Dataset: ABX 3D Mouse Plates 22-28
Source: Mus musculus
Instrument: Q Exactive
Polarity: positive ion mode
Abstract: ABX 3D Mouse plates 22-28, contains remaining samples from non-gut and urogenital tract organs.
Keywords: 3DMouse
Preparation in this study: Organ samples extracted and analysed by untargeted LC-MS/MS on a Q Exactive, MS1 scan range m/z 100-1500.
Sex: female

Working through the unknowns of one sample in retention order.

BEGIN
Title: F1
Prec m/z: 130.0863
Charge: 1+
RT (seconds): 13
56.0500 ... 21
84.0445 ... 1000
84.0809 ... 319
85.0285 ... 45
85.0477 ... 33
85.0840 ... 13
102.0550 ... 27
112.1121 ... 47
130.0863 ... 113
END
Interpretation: Tentatively Pipecolic acid, O=C(O)C1CCCCN1 (C6H11NO2, [M+H]+). (p = 0.68).
Peak formulas, by exact mass: 130.0863: C6H12NO2+ precursor | 85.0285: C4H5O2+ loss of C2H7N | 84.0809: C5H10N+ loss of CH2O2 | 84.0445: C4H6NO+ loss of C2H6O
Chance of each structure for C6H11NO2 [M+H]+: Pipecolic acid, O=C(O)C1CCCCN1 0.68 | not listed 0.32

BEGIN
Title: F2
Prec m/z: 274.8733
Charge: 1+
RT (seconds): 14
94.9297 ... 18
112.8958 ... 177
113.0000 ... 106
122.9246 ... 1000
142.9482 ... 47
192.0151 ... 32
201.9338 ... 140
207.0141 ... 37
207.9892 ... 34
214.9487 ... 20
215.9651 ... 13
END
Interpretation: Likely inorganic or metal-containing ion. (p = 0.80)

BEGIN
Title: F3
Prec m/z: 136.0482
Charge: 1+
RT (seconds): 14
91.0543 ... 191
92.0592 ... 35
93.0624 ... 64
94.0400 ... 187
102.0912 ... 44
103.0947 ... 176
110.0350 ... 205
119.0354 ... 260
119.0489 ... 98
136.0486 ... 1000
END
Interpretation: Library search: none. No confident formula. Fragments with one fitting formula: 94.0400 C4H4N3+.

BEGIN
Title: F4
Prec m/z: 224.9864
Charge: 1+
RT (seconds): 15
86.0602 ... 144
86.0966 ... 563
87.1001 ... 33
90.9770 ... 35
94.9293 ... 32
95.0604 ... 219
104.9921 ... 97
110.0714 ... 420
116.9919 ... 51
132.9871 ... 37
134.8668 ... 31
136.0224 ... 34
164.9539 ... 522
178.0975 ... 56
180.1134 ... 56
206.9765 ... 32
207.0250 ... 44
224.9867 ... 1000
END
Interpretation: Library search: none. No confident formula.

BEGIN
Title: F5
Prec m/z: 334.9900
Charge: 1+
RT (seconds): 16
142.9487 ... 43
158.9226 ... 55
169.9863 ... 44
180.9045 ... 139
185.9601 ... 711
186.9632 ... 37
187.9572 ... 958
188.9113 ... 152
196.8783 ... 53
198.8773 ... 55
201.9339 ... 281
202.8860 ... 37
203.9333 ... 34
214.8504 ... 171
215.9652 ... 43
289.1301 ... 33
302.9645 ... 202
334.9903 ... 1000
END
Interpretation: Likely inorganic or metal-containing ion. (p = 0.80)

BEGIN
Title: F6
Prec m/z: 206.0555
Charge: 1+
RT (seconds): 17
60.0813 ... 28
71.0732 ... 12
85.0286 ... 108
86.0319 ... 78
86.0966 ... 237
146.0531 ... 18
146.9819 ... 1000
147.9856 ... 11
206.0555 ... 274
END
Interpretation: Likely Phosphocholine, C[N+](C)(C)CCOP(=O)([O-])O (C5H14NO4P, [M+Na]+). (p = 0.90).
Peak formulas, by exact mass: 206.0555: C5H14NNaO4P+ precursor | 146.9819: C2H5NaO4P+ loss of C3H9N | 86.0966: C5H12N+
Chance of each structure for C5H14NO4P [M+Na]+: Phosphocholine, C[N+](C)(C)CCOP(=O)([O-])O 0.90 | not listed 0.10

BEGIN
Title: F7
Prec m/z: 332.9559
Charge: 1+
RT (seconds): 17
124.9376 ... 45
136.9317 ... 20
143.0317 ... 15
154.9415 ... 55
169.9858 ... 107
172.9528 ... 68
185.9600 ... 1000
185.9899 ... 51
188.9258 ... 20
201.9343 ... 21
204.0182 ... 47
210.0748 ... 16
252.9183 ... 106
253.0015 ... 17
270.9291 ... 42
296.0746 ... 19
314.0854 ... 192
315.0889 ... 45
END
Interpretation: Likely inorganic or metal-containing ion. (p = 0.80)

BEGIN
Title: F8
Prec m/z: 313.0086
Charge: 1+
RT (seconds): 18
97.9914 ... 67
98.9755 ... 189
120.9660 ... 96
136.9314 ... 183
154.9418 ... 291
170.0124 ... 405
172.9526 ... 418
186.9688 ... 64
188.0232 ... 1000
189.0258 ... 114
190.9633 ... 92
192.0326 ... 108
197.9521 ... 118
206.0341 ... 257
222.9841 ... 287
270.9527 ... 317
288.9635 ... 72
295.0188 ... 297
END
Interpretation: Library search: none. No confident formula.

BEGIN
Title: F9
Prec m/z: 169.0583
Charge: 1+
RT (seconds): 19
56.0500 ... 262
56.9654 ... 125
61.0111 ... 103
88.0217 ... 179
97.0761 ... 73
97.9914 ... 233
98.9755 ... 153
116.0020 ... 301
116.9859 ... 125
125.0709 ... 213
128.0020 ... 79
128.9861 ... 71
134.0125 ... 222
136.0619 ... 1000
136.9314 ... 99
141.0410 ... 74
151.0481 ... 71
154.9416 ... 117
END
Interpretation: Ion formula C5H10N2NaO3+; adduct and structure open. This ion alone may not settle the call.

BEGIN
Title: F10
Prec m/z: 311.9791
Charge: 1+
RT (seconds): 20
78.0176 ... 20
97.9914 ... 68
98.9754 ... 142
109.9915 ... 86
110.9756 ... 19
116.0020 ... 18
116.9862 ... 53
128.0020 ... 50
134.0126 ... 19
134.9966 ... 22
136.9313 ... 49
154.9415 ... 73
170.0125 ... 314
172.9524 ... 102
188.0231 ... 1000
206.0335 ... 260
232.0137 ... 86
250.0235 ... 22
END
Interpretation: Likely metal adduct ion. (p = 0.59)

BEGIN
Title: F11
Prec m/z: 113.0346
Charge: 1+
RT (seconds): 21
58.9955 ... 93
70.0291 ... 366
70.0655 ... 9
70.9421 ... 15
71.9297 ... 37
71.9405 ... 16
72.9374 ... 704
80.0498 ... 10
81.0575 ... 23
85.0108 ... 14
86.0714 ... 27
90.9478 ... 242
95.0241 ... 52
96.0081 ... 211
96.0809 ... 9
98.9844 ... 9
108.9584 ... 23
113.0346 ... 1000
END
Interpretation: Likely Uracil, O=c1cc[nH]c(=O)[nH]1 (C4H4N2O2, [M+H]+).

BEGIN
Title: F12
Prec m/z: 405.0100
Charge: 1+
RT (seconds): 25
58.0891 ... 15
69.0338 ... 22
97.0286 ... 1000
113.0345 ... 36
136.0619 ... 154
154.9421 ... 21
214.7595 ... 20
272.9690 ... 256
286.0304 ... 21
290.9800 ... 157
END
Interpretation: Ion formula probably C9H15N2O12P2+. This scan alone may not settle the call. (p = 0.66).
Peak formulas, by exact mass: 97.0286: C5H5O2+
Chance of each structure for C9H14N2O12P2 [M+H]+: Uridine 5'-diphosphate, O=c1ccn(C2OC(COP(=O)(O)OP(=O)(O)O)C(O)C2O)c(=O)[nH]1 0.21 | not listed 0.79

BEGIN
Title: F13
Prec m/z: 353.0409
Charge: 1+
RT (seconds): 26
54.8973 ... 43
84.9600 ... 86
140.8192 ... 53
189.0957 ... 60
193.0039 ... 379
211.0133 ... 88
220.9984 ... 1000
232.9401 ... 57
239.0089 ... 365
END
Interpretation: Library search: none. Candidate ion formulas, none certain: C12H14N2NaO7S+ (75% of fragment height). Neutral losses: C5H8O4 to 220.9984.

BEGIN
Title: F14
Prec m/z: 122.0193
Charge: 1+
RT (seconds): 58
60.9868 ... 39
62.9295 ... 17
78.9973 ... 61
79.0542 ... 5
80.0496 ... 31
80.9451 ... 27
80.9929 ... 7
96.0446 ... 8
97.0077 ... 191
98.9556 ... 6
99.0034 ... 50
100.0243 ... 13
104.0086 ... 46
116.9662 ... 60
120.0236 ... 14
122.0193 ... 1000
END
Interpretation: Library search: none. No confident formula. Neutral losses: H2O to 104.0086.

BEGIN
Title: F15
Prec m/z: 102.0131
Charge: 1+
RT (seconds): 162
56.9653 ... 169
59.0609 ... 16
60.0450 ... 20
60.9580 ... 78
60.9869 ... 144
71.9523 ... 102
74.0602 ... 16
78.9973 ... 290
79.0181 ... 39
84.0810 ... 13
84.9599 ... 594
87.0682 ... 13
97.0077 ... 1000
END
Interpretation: Likely inorganic or metal-containing ion. (p = 0.80)

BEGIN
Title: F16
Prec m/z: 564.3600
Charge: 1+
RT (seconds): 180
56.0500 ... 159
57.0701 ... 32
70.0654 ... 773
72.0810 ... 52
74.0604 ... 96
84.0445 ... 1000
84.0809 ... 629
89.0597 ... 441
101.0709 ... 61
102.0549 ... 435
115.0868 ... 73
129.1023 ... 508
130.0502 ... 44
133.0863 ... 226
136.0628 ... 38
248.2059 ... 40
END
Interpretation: Ion formula probably C24H54NO13+. This scan alone may not settle the call. (p = 0.80).
Peak formulas, by exact mass: 133.0863: C6H13O3+ | 89.0597: C4H9O2+

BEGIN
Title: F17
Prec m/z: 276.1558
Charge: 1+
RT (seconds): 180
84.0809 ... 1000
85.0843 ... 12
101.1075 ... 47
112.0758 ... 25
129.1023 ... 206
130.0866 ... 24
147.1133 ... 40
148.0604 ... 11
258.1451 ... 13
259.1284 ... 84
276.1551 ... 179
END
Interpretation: Tentatively lysylglutamic acid, NCCCCC(N)C(=O)NC(CCC(=O)O)C(=O)O or a related isomer (C11H21N3O5, [M+H]+). Class: Carboxylic acids and derivatives. (p = 0.53).
Peak formulas, by exact mass: 276.1551: C11H22N3O5+ precursor | 259.1284: C11H19N2O5+ loss of NH3 | 129.1023: C6H13N2O+ | 101.1075: C5H13N2+ | 84.0809: C5H10N+
Chance of each structure for C11H21N3O5 [M+H]+: lysylglutamic acid, NCCCCC(N)C(=O)NC(CCC(=O)O)C(=O)O 0.53 | gamma-Glutamyllysine, NCCCCC(NC(=O)CCC(N)C(=O)O)C(=O)O 0.03 | not listed 0.44

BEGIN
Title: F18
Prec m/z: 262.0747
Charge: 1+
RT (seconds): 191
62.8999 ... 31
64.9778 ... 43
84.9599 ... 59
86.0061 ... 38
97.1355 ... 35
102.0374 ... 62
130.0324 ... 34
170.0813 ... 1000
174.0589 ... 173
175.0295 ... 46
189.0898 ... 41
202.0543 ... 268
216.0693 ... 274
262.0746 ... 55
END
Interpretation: Ion formula probably C10H16NO5S+. (p = 0.75).
Peak formulas, by exact mass: 262.0746: C10H16NO5S+ precursor | 216.0693: C9H14NO3S+ loss of CH2O2 | 202.0543: C8H12NO3S+ loss of C2H4O2 | 174.0589: C7H12NO2S+ loss of C3H4O3 | 170.0813: C8H12NO3+ loss of C2H4O2S | 102.0374: C4H8NS+

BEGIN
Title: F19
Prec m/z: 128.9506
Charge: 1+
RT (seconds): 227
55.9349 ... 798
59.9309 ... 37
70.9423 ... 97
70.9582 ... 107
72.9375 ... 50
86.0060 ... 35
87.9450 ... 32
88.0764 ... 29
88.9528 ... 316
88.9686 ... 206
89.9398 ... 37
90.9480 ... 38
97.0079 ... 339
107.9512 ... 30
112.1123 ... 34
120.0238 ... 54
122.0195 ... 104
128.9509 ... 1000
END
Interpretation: Likely inorganic or metal-containing ion. (p = 0.80)

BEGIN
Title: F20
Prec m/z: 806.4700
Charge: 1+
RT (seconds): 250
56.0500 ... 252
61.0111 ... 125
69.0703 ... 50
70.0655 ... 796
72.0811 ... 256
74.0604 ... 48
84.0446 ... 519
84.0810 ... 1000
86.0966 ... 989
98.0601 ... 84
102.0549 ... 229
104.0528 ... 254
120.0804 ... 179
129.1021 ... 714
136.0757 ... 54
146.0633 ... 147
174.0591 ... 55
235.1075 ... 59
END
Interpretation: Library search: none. No confident formula. Fragments with one fitting formula: 136.0757 C8H10NO+, 129.1021 C6H13N2O+, 120.0804 C8H10N+, 102.0549 C4H8NO2+, 98.0601 C5H8NO+, 86.0966 C5H12N+, 84.0810 C5H10N+, 84.0446 C4H6NO+, 72.0811 C4H10N+, 70.0655 C4H8N+, 56.0500 C3H6N+.

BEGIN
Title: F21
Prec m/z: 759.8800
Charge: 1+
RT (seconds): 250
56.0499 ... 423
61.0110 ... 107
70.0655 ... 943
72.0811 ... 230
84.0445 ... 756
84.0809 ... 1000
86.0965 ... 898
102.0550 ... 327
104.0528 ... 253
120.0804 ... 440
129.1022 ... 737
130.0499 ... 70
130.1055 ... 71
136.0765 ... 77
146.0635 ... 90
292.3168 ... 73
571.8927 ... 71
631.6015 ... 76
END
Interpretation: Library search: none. No confident formula. Fragments with one fitting formula: 136.0765 C8H10NO+, 130.0499 C5H8NO3+, 129.1022 C6H13N2O+, 120.0804 C8H10N+, 102.0550 C4H8NO2+, 86.0965 C5H12N+, 84.0809 C5H10N+, 84.0445 C4H6NO+, 72.0811 C4H10N+, 70.0655 C4H8N+, 56.0499 C3H6N+.

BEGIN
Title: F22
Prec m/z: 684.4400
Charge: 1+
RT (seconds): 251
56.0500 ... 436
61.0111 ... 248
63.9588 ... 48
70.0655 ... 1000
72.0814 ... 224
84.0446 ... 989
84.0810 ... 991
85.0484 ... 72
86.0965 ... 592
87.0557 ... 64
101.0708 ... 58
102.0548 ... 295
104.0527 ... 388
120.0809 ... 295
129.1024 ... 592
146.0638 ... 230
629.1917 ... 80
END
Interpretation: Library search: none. No confident formula. Fragments with one fitting formula: 129.1024 C6H13N2O+, 120.0809 C8H10N+, 102.0548 C4H8NO2+, 101.0708 C4H9N2O+, 87.0557 C3H7N2O+, 86.0965 C5H12N+, 84.0810 C5H10N+, 84.0446 C4H6NO+, 72.0814 C4H10N+, 70.0655 C4H8N+, 56.0500 C3H6N+.

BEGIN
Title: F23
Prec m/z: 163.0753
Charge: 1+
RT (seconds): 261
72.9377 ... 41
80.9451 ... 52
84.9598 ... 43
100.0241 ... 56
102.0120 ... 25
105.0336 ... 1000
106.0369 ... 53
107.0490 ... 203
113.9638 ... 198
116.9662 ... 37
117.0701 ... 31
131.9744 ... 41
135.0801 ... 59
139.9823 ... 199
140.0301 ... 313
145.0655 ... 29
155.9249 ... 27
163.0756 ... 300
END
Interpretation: C10H11O2+; most likely C10H10O2 as [M+H]+. No structure assigned. This scan alone may not settle the call. (p = 0.80).
Peak formulas, by exact mass: 163.0756: C10H11O2+ precursor | 135.0801: C9H11O+ loss of CO | 107.0490: C7H7O+ loss of C3H4O | 105.0336: C7H5O+ loss of C3H6O

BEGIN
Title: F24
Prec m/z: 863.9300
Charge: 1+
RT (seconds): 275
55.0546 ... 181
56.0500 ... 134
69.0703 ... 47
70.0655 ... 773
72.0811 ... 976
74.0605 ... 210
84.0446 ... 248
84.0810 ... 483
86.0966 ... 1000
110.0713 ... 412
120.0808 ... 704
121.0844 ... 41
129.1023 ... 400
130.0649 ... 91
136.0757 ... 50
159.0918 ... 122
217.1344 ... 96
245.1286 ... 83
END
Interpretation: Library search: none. No confident formula. Fragments with one fitting formula: 159.0918 C10H11N2+, 130.0649 C9H8N+, 129.1023 C6H13N2O+, 120.0808 C8H10N+, 110.0713 C5H8N3+, 86.0966 C5H12N+, 84.0810 C5H10N+, 84.0446 C4H6NO+, 74.0605 C3H8NO+, 72.0811 C4H10N+, 70.0655 C4H8N+, 56.0500 C3H6N+, 55.0546 C4H7+.

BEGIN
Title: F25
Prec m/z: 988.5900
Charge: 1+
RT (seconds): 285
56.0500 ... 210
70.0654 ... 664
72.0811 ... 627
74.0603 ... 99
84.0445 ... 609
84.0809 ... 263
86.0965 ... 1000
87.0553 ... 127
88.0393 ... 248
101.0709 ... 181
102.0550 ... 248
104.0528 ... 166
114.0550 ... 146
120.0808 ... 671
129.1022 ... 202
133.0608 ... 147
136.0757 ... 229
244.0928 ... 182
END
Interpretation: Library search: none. No confident formula. Fragments with one fitting formula: 136.0757 C8H10NO+, 129.1022 C6H13N2O+, 120.0808 C8H10N+, 114.0550 C5H8NO2+, 102.0550 C4H8NO2+, 101.0709 C4H9N2O+, 88.0393 C3H6NO2+, 87.0553 C3H7N2O+, 86.0965 C5H12N+, 84.0809 C5H10N+, 84.0445 C4H6NO+, 74.0603 C3H8NO+, 72.0811 C4H10N+, 70.0654 C4H8N+, 56.0500 C3H6N+.
